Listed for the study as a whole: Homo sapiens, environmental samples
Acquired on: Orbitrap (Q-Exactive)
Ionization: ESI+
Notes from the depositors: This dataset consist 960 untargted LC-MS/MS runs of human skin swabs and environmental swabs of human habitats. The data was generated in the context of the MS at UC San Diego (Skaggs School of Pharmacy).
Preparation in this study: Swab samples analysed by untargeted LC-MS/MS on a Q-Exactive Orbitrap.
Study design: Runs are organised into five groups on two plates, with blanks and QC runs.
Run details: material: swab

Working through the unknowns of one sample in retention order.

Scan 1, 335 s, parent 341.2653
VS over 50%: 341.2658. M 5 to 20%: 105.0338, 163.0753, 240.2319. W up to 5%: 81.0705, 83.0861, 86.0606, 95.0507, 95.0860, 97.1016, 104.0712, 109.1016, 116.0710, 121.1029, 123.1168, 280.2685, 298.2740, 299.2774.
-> Best ion formula, uncertain: C18H38NaO4+. Another ion of the same compound would help confirm this.

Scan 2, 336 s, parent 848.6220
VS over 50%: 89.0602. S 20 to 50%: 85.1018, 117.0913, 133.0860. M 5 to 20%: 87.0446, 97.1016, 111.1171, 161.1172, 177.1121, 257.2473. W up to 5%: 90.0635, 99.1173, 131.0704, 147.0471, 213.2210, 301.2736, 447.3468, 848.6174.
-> Fragments with one fitting formula: 117.0913 C6H13O2+, 111.1171 C8H15+, 97.1016 C7H13+, 89.0602 C4H9O2+, 87.0446 C4H7O2+, 85.1018 C6H13+. Commonly read as 89.0602 (polyethylene glycol unit), though other structures fit.

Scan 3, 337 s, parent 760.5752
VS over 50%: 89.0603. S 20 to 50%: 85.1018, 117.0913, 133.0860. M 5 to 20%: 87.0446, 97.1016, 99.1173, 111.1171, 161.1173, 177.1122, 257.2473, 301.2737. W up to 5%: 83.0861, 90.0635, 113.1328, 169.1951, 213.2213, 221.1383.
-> Tentatively CCCCCCCCCCCCCCOCCOCCOCCOCCOCCOCCOCCOCCOCCOCCOCCOCCO or a related isomer (C38H78O13, [M+NH4]+). (p = 0.52).
Assigned peaks: 83.0861: C6H11+; 85.1018: C6H13+; 87.0446: C4H7O2+; 89.0603: C4H9O2+; 97.1016: C7H13+; 99.1173: C7H15+; 111.1171: C8H15+; 117.0913: C6H13O2+; 161.1173: C8H17O3+; 169.1951: C12H25+; 177.1122: C8H17O4+; 257.2473: C16H33O2+; 301.2737: C18H37O3+

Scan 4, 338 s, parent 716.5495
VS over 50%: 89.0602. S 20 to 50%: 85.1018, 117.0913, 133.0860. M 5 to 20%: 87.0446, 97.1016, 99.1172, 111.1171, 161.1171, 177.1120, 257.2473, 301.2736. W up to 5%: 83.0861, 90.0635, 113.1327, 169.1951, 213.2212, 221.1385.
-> Tentatively CCCCCCCCCCCCCCOCCOCCOCCOCCOCCOCCOCCOCCOCCOCCOCCO or a related isomer (C36H74O12, [M+NH4]+). (p = 0.66).
Structure candidates for C36H74O12 [M+NH4]+, most likely first: CCCCCCCCCCCCCCOCCOCCOCCOCCOCCOCCOCCOCCOCCOCCOCCO: 0.66; not listed: 0.34
Assigned peaks: 83.0861: C6H11+; 85.1018: C6H13+; 87.0446: C4H7O2+; 89.0602: C4H9O2+; 97.1016: C7H13+; 99.1172: C7H15+; 111.1171: C8H15+; 113.1327: C8H17+; 117.0913: C6H13O2+; 161.1171: C8H17O3+; 169.1951: C12H25+; 177.1120: C8H17O4+; 257.2473: C16H33O2+; 301.2736: C18H37O3+

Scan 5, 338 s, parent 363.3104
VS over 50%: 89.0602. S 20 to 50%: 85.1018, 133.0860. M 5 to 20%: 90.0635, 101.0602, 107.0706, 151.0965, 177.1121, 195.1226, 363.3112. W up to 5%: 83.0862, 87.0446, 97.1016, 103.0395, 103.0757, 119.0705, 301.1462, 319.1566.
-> Tentatively 3,6,9,12-Tetraoxatetracosan-1-ol, CCCCCCCCCCCCOCCOCCOCCOCCO or a related isomer (C20H42O5, [M+H]+). (p = 0.57).
Structure candidates for C20H42O5 [M+H]+, most likely first: 3,6,9,12-Tetraoxatetracosan-1-ol, CCCCCCCCCCCCOCCOCCOCCOCCO: 0.30; 2-[2-[2-[2-(3-methylundecoxy)ethoxy]ethoxy]ethoxy]ethanol, CCCCCCCCC(C)CCOCCOCCOCCOCCO: 0.03; not listed: 0.67
Assigned peaks: 85.1018: C6H13+; 87.0446: C4H7O2+; 101.0602: C5H9O2+; 107.0706: C4H11O3+; 151.0965: C6H15O4+; 195.1226: C8H19O5+ loss of C12H24; 363.3112: precursor

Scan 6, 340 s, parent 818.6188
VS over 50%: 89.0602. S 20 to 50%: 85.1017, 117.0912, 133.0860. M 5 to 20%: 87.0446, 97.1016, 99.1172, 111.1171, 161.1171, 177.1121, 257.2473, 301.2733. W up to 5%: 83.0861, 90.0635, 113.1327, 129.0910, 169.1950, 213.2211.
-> C41H88NO14+; most likely C41H84O14 as [M+NH4]+. No structure assigned. (p = 0.71).
Structure candidates for C41H84O14 [M+NH4]+, most likely first: CCCCCCCCCCOCC(C)OCC(C)OCC(C)OCC(C)OCC(C)OCCOCCOCCOCCOCCOCCOCCOCCO (in silico): 0.21; not listed: 0.79
Assigned peaks: 85.1017: C6H13+; 87.0446: C4H7O2+; 89.0602: C4H9O2+; 97.1016: C7H13+; 99.1172: C7H15+; 111.1171: C8H15+; 113.1327: C8H17+; 117.0912: C6H13O2+; 161.1171: C8H17O3+; 169.1950: C12H25+; 177.1121: C8H17O4+; 213.2211: C14H29O+; 257.2473: C16H33O2+; 301.2733: C18H37O3+

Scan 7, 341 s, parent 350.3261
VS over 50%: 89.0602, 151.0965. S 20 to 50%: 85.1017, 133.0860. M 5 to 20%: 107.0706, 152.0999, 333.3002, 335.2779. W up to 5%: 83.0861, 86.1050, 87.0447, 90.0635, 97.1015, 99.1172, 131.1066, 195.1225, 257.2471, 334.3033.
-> Tentatively 2-[2-(2-tridecoxyethoxy)ethoxy]ethanol, CCCCCCCCCCCCCOCCOCCOCCO or a related isomer (C19H40O4, [M+NH4]+). Class: Organooxygen compounds. (p = 0.56).
Structure candidates for C19H40O4 [M+NH4]+, most likely first: 2-[2-(2-tridecoxyethoxy)ethoxy]ethanol, CCCCCCCCCCCCCOCCOCCOCCO: 0.56; 2-[2-[2-(11-methyldodecoxy)ethoxy]ethoxy]ethanol, CC(C)CCCCCCCCCCOCCOCCOCCO: 0.07; not listed: 0.37
Assigned peaks: 85.1017: C6H13+; 107.0706: C4H11O3+; 151.0965: C6H15O4+ loss of C13H29N; 333.3002: C19H41O4+ loss of NH3

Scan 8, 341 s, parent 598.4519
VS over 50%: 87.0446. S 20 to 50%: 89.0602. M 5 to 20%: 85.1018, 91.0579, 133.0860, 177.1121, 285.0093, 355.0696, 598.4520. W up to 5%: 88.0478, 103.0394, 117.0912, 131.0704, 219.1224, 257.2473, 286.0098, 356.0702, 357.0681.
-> Tentatively CCCCCCCCCCCCOCCOCCOCCOCCOCCOCCOCCOCCOC(C)=O or a related isomer (C30H60O10, [M+NH4]+). (p = 0.52).
Structure candidates for C30H60O10 [M+NH4]+, most likely first: CCCCCCCCCCCCOCCOCCOCCOCCOCCOCCOCCOCCOC(C)=O: 0.52; CCCCCCCCCCCCOC=COCCOCCOCCOCCOCCOCCOCCOCCO (in silico): 0.03; not listed: 0.45
Assigned peaks: 85.1018: C6H13+; 87.0446: C4H7O2+; 89.0602: C4H9O2+; 117.0912: C6H13O2+; 131.0704: C6H11O3+; 177.1121: C8H17O4+; 598.4520: precursor

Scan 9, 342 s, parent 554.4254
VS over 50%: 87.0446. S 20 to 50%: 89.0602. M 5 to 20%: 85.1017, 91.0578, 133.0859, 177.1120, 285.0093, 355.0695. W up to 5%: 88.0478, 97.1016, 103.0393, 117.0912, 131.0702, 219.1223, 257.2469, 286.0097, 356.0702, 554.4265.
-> C28H60NO9+; most likely C28H56O9 as [M+NH4]+. No structure assigned. (p = 0.82).
Structure candidates for C28H56O9 [M+NH4]+, most likely first: CCCCCCCCCCCCOCCOCCOCCOCCOCCOCCOCCOC(C)=O: 0.38; not listed: 0.62
Assigned peaks: 85.1017: C6H13+; 87.0446: C4H7O2+; 89.0602: C4H9O2+; 177.1120: C8H17O4+; 554.4265: precursor

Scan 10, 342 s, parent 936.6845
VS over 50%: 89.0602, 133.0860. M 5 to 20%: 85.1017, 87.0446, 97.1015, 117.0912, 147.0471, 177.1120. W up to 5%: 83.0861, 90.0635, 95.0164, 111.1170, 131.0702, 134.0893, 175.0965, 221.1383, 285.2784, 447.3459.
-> Tentatively CCCCCCCCCCCCCCOCCOCCOCCOCCOCCOCCOCCOCCOCCOCCOCCOCCOCCOCCOCCOCCO or a related isomer (C46H94O17, [M+NH4]+). Class: Organooxygen compounds. (p = 0.52).
Structure candidates for C46H94O17 [M+NH4]+, most likely first: CCCCCCCCCCCCCCOCCOCCOCCOCCOCCOCCOCCOCCOCCOCCOCCOCCOCCOCCOCCOCCO: 0.41; not listed: 0.59
Assigned peaks: 85.1017: C6H13+; 87.0446: C4H7O2+; 89.0602: C4H9O2+; 97.1015: C7H13+; 117.0912: C6H13O2+; 131.0702: C6H11O3+; 177.1120: C8H17O4+; 285.2784: C18H37O2+

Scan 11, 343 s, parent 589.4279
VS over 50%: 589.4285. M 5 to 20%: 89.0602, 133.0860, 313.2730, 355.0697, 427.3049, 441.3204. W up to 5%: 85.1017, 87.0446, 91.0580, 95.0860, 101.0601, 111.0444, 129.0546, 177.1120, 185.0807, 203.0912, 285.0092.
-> Tentatively CCCCCCCCOCCOCCOCCOCCOCCOCCOCCOCCOCCCCCC or a related isomer (C30H62O9, [M+Na]+). Class: Organooxygen compounds. Another ion of the same compound would help confirm this. (p = 0.52).
Assigned peaks: 85.1017: C6H13+; 87.0446: C4H7O2+; 89.0602: C4H9O2+; 95.0860: C7H11+; 101.0601: C5H9O2+; 111.0444: C6H7O2+; 129.0546: C6H9O3+; 177.1120: C8H17O4+; 185.0807: C9H13O4+; 203.0912: C9H15O5+; 313.2730: C19H37O3+; 427.3049: C22H44NaO6+ loss of C8H18O3; 441.3204: C23H46NaO6+ loss of C7H16O3; 589.4285: precursor

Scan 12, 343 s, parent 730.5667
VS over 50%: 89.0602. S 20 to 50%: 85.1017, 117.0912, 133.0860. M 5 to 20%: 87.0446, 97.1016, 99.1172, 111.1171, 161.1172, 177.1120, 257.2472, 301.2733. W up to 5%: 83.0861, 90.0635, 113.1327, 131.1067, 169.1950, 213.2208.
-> Tentatively CCCCCCCCCCCCCCCOCCOCCOCCOCCOCCOCCOCCOCCOCCOCCOCCO or a related isomer (C37H76O12, [M+NH4]+). Class: Organooxygen compounds. (p = 0.52).
Structure candidates for C37H76O12 [M+NH4]+, most likely first: CCCCCCCCCCCCCCCOCCOCCOCCOCCOCCOCCOCCOCCOCCOCCOCCO: 0.41; not listed: 0.59
Assigned peaks: 83.0861: C6H11+; 85.1017: C6H13+; 87.0446: C4H7O2+; 89.0602: C4H9O2+; 97.1016: C7H13+; 99.1172: C7H15+; 111.1171: C8H15+; 113.1327: C8H17+; 117.0912: C6H13O2+; 131.1067: C7H15O2+; 161.1172: C8H17O3+; 169.1950: C12H25+; 177.1120: C8H17O4+; 257.2472: C16H33O2+; 301.2733: C18H37O3+

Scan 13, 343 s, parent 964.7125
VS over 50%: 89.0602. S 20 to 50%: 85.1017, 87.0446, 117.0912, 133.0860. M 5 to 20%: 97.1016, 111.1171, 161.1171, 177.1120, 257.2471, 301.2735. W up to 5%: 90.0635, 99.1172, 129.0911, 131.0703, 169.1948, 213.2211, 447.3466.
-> Tentatively CCCCCCCCCCCCCCCCOCCOCCOCCOCCOCCOCCOCCOCCOCCOCCOCCOCCOCCOCCOCCOCCO or a related isomer (C48H98O17, [M+NH4]+). (p = 0.59).
Structure candidates for C48H98O17 [M+NH4]+, most likely first: CCCCCCCCCCCCCCCCOCCOCCOCCOCCOCCOCCOCCOCCOCCOCCOCCOCCOCCOCCOCCOCCO: 0.59; not listed: 0.41
Assigned peaks: 85.1017: C6H13+; 87.0446: C4H7O2+; 89.0602: C4H9O2+; 97.1016: C7H13+; 99.1172: C7H15+; 111.1171: C8H15+; 117.0912: C6H13O2+; 129.0911: C7H13O2+; 161.1171: C8H17O3+; 169.1948: C12H25+; 177.1120: C8H17O4+; 257.2471: C16H33O2+; 301.2735: C18H37O3+

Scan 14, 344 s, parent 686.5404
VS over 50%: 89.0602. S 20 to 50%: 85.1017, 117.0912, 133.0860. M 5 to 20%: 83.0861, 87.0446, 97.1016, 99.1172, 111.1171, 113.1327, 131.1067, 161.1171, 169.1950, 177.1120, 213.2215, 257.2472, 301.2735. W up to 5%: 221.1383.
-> Tentatively CCCCCCCCCCCCCCCOCCOCCOCCOCCOCCOCCOCCOCCOCCOCCO or a related isomer (C35H72O11, [M+NH4]+). (p = 0.52).
Assigned peaks: 83.0861: C6H11+; 85.1017: C6H13+; 87.0446: C4H7O2+; 89.0602: C4H9O2+; 97.1016: C7H13+; 99.1172: C7H15+; 111.1171: C8H15+; 113.1327: C8H17+; 117.0912: C6H13O2+; 131.1067: C7H15O2+; 161.1171: C8H17O3+; 169.1950: C12H25+; 177.1120: C8H17O4+; 213.2215: C14H29O+; 221.1383: C10H21O5+; 257.2472: C16H33O2+; 301.2735: C18H37O3+

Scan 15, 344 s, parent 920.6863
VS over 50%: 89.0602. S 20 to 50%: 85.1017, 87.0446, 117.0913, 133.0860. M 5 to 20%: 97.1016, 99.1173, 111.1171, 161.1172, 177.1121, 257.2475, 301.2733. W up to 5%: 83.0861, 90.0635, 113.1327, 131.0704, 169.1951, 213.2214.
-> Tentatively CCCCCCCCCCCCCCCCOCCOCCOCCOCCOCCOCCOCCOCCOCCOCCOCCOCCOCCOCCOCCO or a related isomer (C46H94O16, [M+NH4]+). Class: Organooxygen compounds. (p = 0.51).
Structure candidates for C46H94O16 [M+NH4]+, most likely first: CCCCCCCCCCCCCCCCOCCOCCOCCOCCOCCOCCOCCOCCOCCOCCOCCOCCOCCOCCOCCO: 0.37; not listed: 0.63
Assigned peaks: 83.0861: C6H11+; 85.1017: C6H13+; 87.0446: C4H7O2+; 89.0602: C4H9O2+; 97.1016: C7H13+; 99.1173: C7H15+; 111.1171: C8H15+; 113.1327: C8H17+; 117.0913: C6H13O2+; 161.1172: C8H17O3+; 169.1951: C12H25+; 177.1121: C8H17O4+; 213.2214: C14H29O+; 257.2475: C16H33O2+; 301.2733: C18H37O3+

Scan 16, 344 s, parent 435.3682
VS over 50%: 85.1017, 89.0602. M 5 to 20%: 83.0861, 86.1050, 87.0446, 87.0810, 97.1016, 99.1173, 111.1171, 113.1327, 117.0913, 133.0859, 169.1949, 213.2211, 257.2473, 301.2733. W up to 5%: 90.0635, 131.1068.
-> Tentatively CCCCCCCCCCCCCCOCCOCCOCCOCCOCCO or a related isomer (C24H50O6, [M+H]+). Class: Organooxygen compounds. (p = 0.51).
Assigned peaks: 83.0861: C6H11+; 85.1017: C6H13+; 87.0446: C4H7O2+; 87.0810: C5H11O+; 97.1016: C7H13+; 99.1173: C7H15+; 111.1171: C8H15+; 113.1327: C8H17+; 117.0913: C6H13O2+; 131.1068: C7H15O2+; 169.1949: C12H25+; 213.2211: C14H29O+; 257.2473: C16H33O2+ loss of C8H18O4; 301.2733: C18H37O3+ loss of C6H14O3

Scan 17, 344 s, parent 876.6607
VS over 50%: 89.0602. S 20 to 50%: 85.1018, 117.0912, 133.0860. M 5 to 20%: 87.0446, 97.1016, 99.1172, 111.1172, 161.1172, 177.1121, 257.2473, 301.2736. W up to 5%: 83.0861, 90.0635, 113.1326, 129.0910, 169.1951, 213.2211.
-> Tentatively CCCCCCCCCCCCCCCCOCCOCCOCCOCCOCCOCCOCCOCCOCCOCCOCCOCCOCCOCCO or a related isomer (C44H90O15, [M+NH4]+). Class: Organooxygen compounds. (p = 0.52).
Structure candidates for C44H90O15 [M+NH4]+, most likely first: CCCCCCCCCCCCCCCCOCCOCCOCCOCCOCCOCCOCCOCCOCCOCCOCCOCCOCCOCCO: 0.43; not listed: 0.57
Assigned peaks: 83.0861: C6H11+; 85.1018: C6H13+; 87.0446: C4H7O2+; 89.0602: C4H9O2+; 97.1016: C7H13+; 99.1172: C7H15+; 111.1172: C8H15+; 113.1326: C8H17+; 117.0912: C6H13O2+; 129.0910: C7H13O2+; 161.1172: C8H17O3+; 169.1951: C12H25+; 177.1121: C8H17O4+; 213.2211: C14H29O+; 257.2473: C16H33O2+; 301.2736: C18H37O3+

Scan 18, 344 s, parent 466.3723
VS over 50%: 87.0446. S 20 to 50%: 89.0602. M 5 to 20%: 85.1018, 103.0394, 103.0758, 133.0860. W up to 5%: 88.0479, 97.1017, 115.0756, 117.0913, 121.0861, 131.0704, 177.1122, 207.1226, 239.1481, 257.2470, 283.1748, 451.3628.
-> Best ion formula, uncertain: C24H52NO7+. (p = 0.52).
Structure candidates for C24H48O7 [M+NH4]+, most likely first: CCCCCCCCCCCCCCOCCOCCOCCOCCOCC(=O)O: 0.31; not listed: 0.69
Assigned peaks: 85.1018: C6H13+; 87.0446: C4H7O2+; 103.0394: C4H7O3+; 103.0758: C5H11O2+

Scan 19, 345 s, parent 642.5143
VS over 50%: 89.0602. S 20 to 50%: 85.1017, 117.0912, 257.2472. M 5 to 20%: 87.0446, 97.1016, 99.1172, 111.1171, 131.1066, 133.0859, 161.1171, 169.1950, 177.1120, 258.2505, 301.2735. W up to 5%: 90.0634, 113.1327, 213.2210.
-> C33H72NO10+; most likely C33H68O10 as [M+NH4]+. No structure assigned. (p = 0.99).
Structure candidates for C33H68O10 [M+NH4]+, most likely first: CCCCCCCCCCCCOCCOCCOCCOCCOCCOCCOCCOCCOCCOC(C)C: 0.17; not listed: 0.83
Assigned peaks: 85.1017: C6H13+; 87.0446: C4H7O2+; 89.0602: C4H9O2+; 97.1016: C7H13+; 99.1172: C7H15+; 111.1171: C8H15+; 113.1327: C8H17+; 117.0912: C6H13O2+; 131.1066: C7H15O2+; 161.1171: C8H17O3+; 169.1950: C12H25+; 177.1120: C8H17O4+; 213.2210: C14H29O+; 257.2472: C16H33O2+; 301.2735: C18H37O3+

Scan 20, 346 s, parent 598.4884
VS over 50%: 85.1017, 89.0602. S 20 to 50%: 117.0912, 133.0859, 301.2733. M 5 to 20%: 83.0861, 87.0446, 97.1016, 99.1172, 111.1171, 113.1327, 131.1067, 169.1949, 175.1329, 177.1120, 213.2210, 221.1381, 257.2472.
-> C31H68NO9+; most likely C31H64O9 as [M+NH4]+. No structure assigned. (p = 1.00).
Structure candidates for C31H64O9 [M+NH4]+, most likely first: CCCCCCCCCCCCOCCOCCOCCOCCOCCOCCOCCOCCOC(C)C: 0.09; CCCCCCCCCCCCOCC(C)OCC(C)OCC(C)OCCOCCOCCOCCOCCO: 0.04; not listed: 0.87
Assigned peaks: 83.0861: C6H11+; 85.1017: C6H13+; 87.0446: C4H7O2+; 97.1016: C7H13+; 99.1172: C7H15+; 111.1171: C8H15+; 113.1327: C8H17+; 117.0912: C6H13O2+; 131.1067: C7H15O2+; 169.1949: C12H25+; 175.1329: C9H19O3+; 213.2210: C14H29O+; 257.2472: C16H33O2+; 301.2733: C18H37O3+

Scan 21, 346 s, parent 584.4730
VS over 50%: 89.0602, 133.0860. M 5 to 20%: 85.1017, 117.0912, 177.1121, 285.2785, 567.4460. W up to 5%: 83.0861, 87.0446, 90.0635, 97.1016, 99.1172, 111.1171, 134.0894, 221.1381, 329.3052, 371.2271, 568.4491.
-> Tentatively CCCCCCCCCCCCCCOCCOCCOCCOCCOCCOCCOCCOCCO or a related isomer (C30H62O9, [M+NH4]+). Class: Organooxygen compounds. (p = 0.65).
Structure candidates for C30H62O9 [M+NH4]+, most likely first: CCCCCCCCCCCCCCOCCOCCOCCOCCOCCOCCOCCOCCO: 0.65; not listed: 0.35
Assigned peaks: 83.0861: C6H11+; 85.1017: C6H13+; 87.0446: C4H7O2+; 89.0602: C4H9O2+; 97.1016: C7H13+; 117.0912: C6H13O2+; 177.1121: C8H17O4+; 285.2785: C18H37O2+; 371.2271: C16H35O9+; 567.4460: C30H63O9+ loss of NH3

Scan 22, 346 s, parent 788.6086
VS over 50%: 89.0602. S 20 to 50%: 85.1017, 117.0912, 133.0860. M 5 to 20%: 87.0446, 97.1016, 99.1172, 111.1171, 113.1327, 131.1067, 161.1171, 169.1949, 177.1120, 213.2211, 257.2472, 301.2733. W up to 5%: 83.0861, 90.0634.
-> Tentatively CCCCCCCCCCCCCCCCOCCOCCOCCOCCOCCOCCOCCOCCOCCOCCOCCOCCO or a related isomer (C40H82O13, [M+NH4]+). (p = 0.52).
Structure candidates for C40H82O13 [M+NH4]+, most likely first: CCCCCCCCCCCCCCCCOCCOCCOCCOCCOCCOCCOCCOCCOCCOCCOCCOCCO: 0.38; CCCCCCCCC(CCCCCC)COCCOCCOCCOCCOCCOCCOCCOCCOCCOCCOCCOCCO: 0.05; CCCCCCCCCCCCC(CC)COCCOCCOCCOCCOCCOCCOCCOCCOCCOCCOCCOCCO: 0.04; not listed: 0.53
Assigned peaks: 83.0861: C6H11+; 85.1017: C6H13+; 87.0446: C4H7O2+; 89.0602: C4H9O2+; 97.1016: C7H13+; 99.1172: C7H15+; 111.1171: C8H15+; 113.1327: C8H17+; 117.0912: C6H13O2+; 131.1067: C7H15O2+; 161.1171: C8H17O3+; 169.1949: C12H25+; 177.1120: C8H17O4+; 213.2211: C14H29O+; 257.2472: C16H33O2+; 301.2733: C18H37O3+

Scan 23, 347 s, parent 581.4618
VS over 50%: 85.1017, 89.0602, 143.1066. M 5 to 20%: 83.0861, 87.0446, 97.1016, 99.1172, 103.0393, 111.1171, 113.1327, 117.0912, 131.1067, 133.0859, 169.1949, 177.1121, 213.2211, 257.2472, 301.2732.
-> C31H65O9+; most likely C31H64O9 as [M+H]+. No structure assigned. (p = 0.75).
Structure candidates for C31H64O9 [M+H]+, most likely first: CCCCCCCCCCCCOCCOCCOCCOCCOCCOCCOCCOCCOC(C)C: 0.30; not listed: 0.70
Assigned peaks: 83.0861: C6H11+; 85.1017: C6H13+; 87.0446: C4H7O2+; 97.1016: C7H13+; 99.1172: C7H15+; 103.0393: C4H7O3+; 111.1171: C8H15+; 113.1327: C8H17+; 117.0912: C6H13O2+; 131.1067: C7H15O2+; 143.1066: C8H15O2+; 169.1949: C12H25+; 213.2211: C14H29O+; 257.2472: C16H33O2+; 301.2732: C18H37O3+

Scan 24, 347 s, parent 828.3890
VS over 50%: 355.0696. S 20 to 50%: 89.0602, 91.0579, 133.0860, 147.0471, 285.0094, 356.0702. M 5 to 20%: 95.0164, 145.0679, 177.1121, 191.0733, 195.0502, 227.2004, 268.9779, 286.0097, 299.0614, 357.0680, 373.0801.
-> Fragments with one fitting formula: 89.0602 C4H9O2+. Commonly read as 89.0602 (polyethylene glycol unit), though other structures fit.

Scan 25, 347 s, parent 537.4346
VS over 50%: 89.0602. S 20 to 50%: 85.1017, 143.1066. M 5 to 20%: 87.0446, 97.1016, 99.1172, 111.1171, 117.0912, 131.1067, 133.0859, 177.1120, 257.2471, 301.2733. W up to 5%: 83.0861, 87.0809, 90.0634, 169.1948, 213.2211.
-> C29H61O8+; most likely C29H60O8 as [M+H]+. No structure assigned. (p = 0.85).
Structure candidates for C29H60O8 [M+H]+, most likely first: CCCCCCCCCCCCOCCOCCOCCOCCOCCOCCOCCOC(C)C: 0.11; CCCCCCCCCCCCOCCOCCOCCOCCOCCCCCOCCOCCO: 0.10; CCCCCCCCCCCCOCC(C)OCC(C)OCC(C)OCCOCCOCCOCCO: 0.04; not listed: 0.75
Assigned peaks: 83.0861: C6H11+; 85.1017: C6H13+; 87.0446: C4H7O2+; 97.1016: C7H13+; 99.1172: C7H15+; 111.1171: C8H15+; 117.0912: C6H13O2+; 131.1067: C7H15O2+; 143.1066: C8H15O2+; 169.1948: C12H25+; 257.2471: C16H33O2+; 301.2733: C18H37O3+
